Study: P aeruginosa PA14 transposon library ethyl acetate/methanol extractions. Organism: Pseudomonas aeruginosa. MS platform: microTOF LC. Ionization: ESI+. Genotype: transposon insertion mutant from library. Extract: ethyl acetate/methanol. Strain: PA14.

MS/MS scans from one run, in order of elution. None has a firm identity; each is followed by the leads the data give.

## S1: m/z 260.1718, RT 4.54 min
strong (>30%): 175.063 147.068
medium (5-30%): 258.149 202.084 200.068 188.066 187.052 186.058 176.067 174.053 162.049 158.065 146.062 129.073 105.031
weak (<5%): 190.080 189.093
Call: Likely calcium adduct ion: CaC15H26N+. This scan alone may not settle the call.

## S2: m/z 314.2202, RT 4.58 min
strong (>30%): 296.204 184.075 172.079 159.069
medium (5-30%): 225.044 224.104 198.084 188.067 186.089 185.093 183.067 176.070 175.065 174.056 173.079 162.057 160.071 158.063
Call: Likely calcium adduct ion: CaC17H33NNa+.

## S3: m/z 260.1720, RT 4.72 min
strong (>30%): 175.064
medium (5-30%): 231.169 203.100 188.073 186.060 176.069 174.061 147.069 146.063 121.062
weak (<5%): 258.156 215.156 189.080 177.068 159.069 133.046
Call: Likely calcium adduct ion: CaC15H26N+. This scan alone may not settle the call.

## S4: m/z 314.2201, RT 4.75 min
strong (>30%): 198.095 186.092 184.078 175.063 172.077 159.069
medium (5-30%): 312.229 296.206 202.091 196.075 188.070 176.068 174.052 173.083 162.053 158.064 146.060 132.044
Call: Likely calcium adduct ion: CaC17H33NNa+.

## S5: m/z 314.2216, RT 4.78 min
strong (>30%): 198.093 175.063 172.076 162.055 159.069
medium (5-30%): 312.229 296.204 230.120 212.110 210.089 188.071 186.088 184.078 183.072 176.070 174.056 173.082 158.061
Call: Likely calcium adduct ion: CaC17H33NNa+.

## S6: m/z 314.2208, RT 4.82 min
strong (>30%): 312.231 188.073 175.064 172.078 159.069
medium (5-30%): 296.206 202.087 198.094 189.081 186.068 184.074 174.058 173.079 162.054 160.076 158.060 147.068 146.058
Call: Likely calcium adduct ion: CaC17H33NNa+.

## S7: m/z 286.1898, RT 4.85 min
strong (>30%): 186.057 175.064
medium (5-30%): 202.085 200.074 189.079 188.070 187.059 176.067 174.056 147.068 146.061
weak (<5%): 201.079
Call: Likely calcium adduct ion: CaC15H29NNa+.

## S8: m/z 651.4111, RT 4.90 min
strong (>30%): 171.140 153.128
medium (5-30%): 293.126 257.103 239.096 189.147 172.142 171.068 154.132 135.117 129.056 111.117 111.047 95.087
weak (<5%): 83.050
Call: Tentative composition C36H59O10+. This spectrum alone may not be enough to confirm it.

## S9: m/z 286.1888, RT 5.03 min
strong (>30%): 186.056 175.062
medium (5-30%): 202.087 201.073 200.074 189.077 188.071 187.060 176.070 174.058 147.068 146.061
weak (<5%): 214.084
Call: Likely calcium adduct ion: CaC17H28N+. This scan alone may not settle the call.

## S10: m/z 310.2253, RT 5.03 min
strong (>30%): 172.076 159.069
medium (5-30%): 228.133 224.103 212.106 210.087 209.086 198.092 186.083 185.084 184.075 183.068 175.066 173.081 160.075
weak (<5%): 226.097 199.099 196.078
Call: Likely calcium adduct ion: CaC16H34N2O+.

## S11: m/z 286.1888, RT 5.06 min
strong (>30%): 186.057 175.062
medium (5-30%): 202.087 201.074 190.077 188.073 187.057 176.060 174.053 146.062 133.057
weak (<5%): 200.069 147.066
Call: Likely calcium adduct ion: CaC15H29NNa+.

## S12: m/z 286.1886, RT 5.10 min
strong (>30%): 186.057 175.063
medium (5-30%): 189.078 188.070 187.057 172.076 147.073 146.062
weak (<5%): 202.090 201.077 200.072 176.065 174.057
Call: Likely calcium adduct ion: CaC17H28N+.

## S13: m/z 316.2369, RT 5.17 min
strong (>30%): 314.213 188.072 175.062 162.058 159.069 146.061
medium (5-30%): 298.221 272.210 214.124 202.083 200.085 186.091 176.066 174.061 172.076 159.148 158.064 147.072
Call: Likely magnesium adduct ion: MgC16H33N2ONa+.

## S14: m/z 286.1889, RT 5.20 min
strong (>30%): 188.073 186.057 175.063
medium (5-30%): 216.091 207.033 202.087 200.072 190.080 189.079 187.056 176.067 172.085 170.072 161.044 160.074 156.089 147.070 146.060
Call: Likely calcium adduct ion: CaC17H28N+. This scan alone may not settle the call.

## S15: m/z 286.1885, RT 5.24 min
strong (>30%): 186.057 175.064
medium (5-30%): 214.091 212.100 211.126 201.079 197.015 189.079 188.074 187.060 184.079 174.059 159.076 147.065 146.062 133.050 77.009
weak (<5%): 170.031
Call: Likely calcium adduct ion: CaC17H28N+. This scan alone may not settle the call.
